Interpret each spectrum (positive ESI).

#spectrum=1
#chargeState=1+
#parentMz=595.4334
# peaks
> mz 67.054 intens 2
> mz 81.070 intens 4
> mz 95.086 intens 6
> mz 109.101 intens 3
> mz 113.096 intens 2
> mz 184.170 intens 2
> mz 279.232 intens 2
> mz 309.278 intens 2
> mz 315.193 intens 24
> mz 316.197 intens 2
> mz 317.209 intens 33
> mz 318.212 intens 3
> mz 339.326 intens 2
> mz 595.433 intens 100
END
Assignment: Best ion formula, uncertain: C36H60NaO5+. Confidence 0.64. RT = 9.6 min

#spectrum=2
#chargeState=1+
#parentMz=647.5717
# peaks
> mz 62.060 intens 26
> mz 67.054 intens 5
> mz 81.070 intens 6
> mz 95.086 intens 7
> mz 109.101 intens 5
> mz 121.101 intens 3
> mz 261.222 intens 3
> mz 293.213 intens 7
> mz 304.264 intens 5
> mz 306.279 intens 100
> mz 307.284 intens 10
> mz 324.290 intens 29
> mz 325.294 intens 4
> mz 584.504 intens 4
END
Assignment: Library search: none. Candidate ion formulas, none certain: C40H75N2O4+ (85% of fragment height). By mass alone: 95.086 C7H11+, 81.070 C6H9+, 62.060 C2H8NO+. RT = 9.6 min

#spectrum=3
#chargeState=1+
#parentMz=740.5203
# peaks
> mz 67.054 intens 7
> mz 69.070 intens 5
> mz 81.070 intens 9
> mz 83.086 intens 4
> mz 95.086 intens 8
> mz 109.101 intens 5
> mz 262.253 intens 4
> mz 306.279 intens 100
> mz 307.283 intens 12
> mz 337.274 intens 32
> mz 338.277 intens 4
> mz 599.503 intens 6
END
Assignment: Tentatively LNAPE 18:2/N-18:2, CCCCCC=CCC=CCCCCCCCC(=O)NCCOP(=O)(O)OCC(O)COC(=O)CCCCCCCC=CCC=CCCCCC or a related isomer (C41H74NO8P, [M+H]+). Confidence 0.61. RT = 9.6 min.
Candidates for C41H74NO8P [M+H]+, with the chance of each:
LNAPE 18:2/N-18:2, CCCCCC=CCC=CCCCCCCCC(=O)NCCOP(=O)(O)OCC(O)COC(=O)CCCCCCCC=CCC=CCCCCC (0.61)
something else (0.39)

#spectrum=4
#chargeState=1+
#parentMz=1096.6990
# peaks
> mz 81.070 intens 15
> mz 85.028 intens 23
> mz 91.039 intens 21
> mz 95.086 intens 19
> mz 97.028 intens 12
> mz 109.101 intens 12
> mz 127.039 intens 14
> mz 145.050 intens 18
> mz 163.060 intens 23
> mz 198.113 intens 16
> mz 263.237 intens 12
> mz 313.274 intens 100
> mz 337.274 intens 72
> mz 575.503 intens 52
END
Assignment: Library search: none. No formula scored well. By mass alone: 163.060 C6H11O5+, 91.039 C3H7O3+, 85.028 C4H5O2+. Commonly read as 163.060 (hexose oxonium), though other structures fit. RT = 9.7 min

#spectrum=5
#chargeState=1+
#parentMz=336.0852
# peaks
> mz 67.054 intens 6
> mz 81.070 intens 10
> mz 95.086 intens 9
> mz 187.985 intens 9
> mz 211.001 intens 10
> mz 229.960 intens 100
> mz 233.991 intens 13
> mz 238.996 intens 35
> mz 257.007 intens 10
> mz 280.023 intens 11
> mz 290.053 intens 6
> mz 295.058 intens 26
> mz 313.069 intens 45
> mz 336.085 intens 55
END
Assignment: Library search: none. No formula scored well. Precursor loses C4H8 to 280.023. By mass alone: 95.086 C7H11+, 81.070 C6H9+, 67.054 C5H7+. RT = 9.7 min

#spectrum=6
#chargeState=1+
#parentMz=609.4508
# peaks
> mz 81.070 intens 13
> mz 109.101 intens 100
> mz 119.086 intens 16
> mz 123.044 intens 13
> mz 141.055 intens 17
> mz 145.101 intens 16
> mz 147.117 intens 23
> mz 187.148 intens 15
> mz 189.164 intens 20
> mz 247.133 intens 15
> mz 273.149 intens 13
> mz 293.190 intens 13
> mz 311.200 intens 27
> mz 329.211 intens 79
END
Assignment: C39H61O5+; most likely C39H60O5 as [M+H]+. No structure assigned. A better scan would help confirm this. Confidence 0.75. RT = 9.7 min

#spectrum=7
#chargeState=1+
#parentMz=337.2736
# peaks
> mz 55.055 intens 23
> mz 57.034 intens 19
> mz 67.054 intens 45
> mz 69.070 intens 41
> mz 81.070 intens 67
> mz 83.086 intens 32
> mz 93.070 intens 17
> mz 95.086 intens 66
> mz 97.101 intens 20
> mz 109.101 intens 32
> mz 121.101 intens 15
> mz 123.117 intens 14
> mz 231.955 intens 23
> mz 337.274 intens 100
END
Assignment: Tentatively the lipid MG 18:2 (C21H38O4, [M+H-H2O]+). Confidence 0.70. RT = 9.7 min

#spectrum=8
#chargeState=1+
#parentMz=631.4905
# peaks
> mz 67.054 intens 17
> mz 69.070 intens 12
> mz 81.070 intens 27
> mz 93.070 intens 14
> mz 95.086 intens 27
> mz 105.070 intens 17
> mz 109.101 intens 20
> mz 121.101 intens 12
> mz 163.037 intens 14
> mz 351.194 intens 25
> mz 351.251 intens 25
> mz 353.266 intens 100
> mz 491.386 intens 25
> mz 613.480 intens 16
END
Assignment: Best ion formula, uncertain: C37H68NaO6+. RT = 9.7 min

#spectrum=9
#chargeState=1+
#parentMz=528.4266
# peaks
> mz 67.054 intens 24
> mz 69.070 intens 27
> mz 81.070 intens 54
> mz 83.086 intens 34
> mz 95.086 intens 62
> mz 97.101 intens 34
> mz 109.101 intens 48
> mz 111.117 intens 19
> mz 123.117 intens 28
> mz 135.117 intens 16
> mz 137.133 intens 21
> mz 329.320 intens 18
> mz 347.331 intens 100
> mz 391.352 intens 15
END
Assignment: C30H58NO6+; most likely C30H54O6 as [M+NH4]+. No structure assigned. Confidence 0.82. RT = 9.7 min

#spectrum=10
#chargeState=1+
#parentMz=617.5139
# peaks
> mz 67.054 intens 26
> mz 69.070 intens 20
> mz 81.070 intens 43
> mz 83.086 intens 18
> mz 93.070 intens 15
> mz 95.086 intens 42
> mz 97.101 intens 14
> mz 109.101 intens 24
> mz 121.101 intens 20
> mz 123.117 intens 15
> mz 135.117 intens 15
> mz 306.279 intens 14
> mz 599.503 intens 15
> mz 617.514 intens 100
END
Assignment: Best ion formula, uncertain: C39H69O5+. Confidence 0.70. RT = 9.7 min

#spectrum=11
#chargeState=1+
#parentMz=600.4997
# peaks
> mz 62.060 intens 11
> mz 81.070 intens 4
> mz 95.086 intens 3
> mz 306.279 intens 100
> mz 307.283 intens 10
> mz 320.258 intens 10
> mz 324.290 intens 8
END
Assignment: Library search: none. Candidate ion formulas, none certain: C38H66NO4+ (92% of fragment height). By mass alone: 62.060 C2H8NO+. RT = 9.7 min

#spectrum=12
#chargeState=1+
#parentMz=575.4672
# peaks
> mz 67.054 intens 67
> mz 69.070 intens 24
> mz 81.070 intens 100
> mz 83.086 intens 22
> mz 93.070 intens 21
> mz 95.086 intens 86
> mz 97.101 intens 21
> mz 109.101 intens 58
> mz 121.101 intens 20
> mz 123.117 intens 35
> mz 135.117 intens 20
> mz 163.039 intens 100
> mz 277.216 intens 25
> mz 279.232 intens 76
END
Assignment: Best ion formula, uncertain: C36H63O5+. A better scan would help confirm this. Confidence 0.86. RT = 9.8 min

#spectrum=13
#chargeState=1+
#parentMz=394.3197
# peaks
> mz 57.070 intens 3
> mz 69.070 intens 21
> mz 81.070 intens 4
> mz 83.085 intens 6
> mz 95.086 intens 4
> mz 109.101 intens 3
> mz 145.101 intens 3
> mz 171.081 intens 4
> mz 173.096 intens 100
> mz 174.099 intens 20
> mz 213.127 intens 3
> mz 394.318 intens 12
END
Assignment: Composition C28H41O+; not identified further. What was isolated is the M+1 isotope of that ion. Confidence 0.91. RT = 9.8 min

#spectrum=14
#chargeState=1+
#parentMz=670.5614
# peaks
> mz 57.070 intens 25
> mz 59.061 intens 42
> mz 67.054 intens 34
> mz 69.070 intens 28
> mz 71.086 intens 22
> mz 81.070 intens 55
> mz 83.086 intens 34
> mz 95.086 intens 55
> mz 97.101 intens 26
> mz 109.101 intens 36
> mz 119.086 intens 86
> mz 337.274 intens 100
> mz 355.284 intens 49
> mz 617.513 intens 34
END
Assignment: C39H76NO7+; most likely C39H72O7 as [M+NH4]+. No structure assigned. Confidence 0.99. RT = 9.8 min

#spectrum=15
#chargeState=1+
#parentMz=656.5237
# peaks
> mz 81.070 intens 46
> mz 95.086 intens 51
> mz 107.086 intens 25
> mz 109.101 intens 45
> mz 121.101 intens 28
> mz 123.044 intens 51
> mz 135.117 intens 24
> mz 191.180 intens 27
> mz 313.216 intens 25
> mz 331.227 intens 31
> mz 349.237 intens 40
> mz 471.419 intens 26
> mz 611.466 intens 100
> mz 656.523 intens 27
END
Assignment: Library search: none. No formula scored well. Precursor loses C2H7N to 611.466. By mass alone: 123.044 C7H7O2+, 95.086 C7H11+, 81.070 C6H9+. RT = 9.8 min

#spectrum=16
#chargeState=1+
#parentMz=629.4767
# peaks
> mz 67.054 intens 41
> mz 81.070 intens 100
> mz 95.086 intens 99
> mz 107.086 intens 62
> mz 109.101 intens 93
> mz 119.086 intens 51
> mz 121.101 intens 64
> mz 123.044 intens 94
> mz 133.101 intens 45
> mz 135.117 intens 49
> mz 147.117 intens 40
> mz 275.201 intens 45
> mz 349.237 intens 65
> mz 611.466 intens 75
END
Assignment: Composition C39H65O6+; not identified further. A better scan would help confirm this. Confidence 0.92. RT = 9.8 min

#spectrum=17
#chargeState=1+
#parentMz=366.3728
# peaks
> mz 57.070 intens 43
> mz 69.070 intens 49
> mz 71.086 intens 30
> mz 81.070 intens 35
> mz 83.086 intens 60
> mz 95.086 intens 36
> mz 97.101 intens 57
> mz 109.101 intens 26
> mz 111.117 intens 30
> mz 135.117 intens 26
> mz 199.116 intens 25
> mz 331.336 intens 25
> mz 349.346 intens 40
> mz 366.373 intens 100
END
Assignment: C24H48NO+; most likely C24H47NO as [M+H]+. No structure assigned. Confidence 0.95. RT = 9.8 min

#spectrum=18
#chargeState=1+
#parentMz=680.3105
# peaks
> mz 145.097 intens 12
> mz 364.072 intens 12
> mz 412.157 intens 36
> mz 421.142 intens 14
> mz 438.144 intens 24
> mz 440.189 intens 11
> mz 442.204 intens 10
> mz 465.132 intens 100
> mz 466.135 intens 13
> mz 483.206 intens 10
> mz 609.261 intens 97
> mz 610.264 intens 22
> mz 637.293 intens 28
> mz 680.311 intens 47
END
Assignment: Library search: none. No formula scored well. By mass alone: 145.097 C6H13N2O2+. RT = 9.8 min

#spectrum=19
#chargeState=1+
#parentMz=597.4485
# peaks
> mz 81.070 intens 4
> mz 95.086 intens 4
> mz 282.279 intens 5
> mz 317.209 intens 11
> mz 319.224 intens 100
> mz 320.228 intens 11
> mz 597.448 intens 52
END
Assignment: Best ion formula, uncertain: C36H62NaO5+. A better scan would help confirm this. Confidence 0.71. RT = 9.8 min

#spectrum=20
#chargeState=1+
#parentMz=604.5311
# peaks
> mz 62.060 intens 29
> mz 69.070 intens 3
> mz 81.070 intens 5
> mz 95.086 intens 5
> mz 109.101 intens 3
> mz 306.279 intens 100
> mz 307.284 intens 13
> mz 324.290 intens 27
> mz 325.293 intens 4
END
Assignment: Best ion formula, uncertain: C38H70NO4+. Another ion of the same compound would help confirm this. Confidence 0.85. RT = 9.8 min

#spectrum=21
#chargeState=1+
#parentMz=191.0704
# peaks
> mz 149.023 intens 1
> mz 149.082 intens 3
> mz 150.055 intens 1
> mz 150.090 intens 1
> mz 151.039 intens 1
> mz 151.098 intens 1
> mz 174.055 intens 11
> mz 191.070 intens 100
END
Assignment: Composition C11H11O3+; not identified further. A better scan would help confirm this. RT = 9.8 min

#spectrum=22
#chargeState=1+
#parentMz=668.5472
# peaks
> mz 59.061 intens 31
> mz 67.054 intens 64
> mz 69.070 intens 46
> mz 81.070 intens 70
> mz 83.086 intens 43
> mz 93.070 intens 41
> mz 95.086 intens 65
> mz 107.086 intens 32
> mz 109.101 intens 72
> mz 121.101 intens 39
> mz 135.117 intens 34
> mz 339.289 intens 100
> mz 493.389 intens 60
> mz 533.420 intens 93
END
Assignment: Best ion formula, uncertain: C39H74NO7+. RT = 9.8 min

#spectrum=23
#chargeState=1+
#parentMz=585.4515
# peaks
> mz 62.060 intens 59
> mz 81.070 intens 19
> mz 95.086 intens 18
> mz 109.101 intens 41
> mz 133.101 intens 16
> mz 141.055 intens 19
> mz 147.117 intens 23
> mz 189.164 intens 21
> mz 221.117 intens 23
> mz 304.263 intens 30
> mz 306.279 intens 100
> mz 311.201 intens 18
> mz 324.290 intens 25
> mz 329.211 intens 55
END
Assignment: C37H61O5+; most likely C37H60O5 as [M+H]+. No structure assigned. Confidence 0.73. RT = 9.8 min

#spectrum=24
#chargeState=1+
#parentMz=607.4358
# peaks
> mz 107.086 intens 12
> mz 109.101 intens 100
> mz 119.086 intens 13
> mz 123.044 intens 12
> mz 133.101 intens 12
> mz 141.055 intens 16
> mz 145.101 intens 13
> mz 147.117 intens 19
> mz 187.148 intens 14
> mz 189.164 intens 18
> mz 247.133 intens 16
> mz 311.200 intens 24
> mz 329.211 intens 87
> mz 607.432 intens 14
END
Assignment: Best ion formula, uncertain: C37H60NaO5+. Another ion of the same compound would help confirm this. Confidence 0.68. RT = 9.8 min

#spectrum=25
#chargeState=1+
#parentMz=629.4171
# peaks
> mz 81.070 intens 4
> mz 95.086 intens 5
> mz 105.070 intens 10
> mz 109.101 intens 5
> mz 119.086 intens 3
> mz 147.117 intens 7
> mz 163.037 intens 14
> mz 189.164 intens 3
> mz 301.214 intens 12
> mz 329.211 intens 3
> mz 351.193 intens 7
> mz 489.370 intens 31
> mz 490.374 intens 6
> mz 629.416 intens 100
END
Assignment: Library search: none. No formula scored well. By mass alone: 147.117 C11H15+, 109.101 C8H13+, 105.070 C8H9+. RT = 9.8 min

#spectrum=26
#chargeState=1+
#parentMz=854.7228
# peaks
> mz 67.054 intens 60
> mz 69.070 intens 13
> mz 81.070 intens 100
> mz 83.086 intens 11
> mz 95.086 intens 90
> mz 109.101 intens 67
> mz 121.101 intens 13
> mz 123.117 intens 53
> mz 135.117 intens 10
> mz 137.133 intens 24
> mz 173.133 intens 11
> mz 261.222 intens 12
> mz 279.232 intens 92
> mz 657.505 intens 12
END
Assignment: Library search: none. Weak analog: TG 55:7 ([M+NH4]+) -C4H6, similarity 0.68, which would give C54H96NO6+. No formula scored well. By mass alone: 109.101 C8H13+, 95.086 C7H11+, 81.070 C6H9+. RT = 9.9 min

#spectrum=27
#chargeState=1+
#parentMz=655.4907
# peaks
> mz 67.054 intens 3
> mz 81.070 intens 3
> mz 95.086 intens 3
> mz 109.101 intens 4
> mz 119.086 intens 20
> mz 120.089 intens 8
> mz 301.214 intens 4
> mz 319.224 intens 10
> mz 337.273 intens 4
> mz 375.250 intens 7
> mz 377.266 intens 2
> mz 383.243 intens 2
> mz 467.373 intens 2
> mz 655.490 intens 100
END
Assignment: Best ion formula, uncertain: C39H68NaO6+. RT = 9.9 min

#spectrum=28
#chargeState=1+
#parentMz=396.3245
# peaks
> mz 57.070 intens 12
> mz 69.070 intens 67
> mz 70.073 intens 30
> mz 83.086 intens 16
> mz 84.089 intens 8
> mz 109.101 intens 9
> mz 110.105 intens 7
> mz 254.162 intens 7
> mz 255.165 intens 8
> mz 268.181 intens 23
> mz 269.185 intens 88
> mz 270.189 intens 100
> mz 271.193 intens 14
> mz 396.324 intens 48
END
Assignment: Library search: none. No formula scored well. By mass alone: 83.086 C6H11+, 69.070 C5H9+, 57.070 C4H9+. RT = 9.9 min

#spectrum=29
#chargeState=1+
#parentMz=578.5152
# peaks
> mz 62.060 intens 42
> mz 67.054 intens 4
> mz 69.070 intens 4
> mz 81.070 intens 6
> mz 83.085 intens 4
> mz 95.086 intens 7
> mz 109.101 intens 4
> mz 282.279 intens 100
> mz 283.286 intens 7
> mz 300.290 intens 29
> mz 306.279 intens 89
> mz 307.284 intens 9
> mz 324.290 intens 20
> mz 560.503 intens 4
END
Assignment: Best ion formula, uncertain: C36H68NO4+. A better scan would help confirm this. Confidence 0.81. RT = 9.9 min

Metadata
Organism or sample type: Alternaria
Acquired on: Q Exactive
Material: fungal culture extract
Time: 3 weeks
Extract: ethyl acetate
Method: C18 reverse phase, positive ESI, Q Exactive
Data set: Chemical and Genetic Fungal Diversity
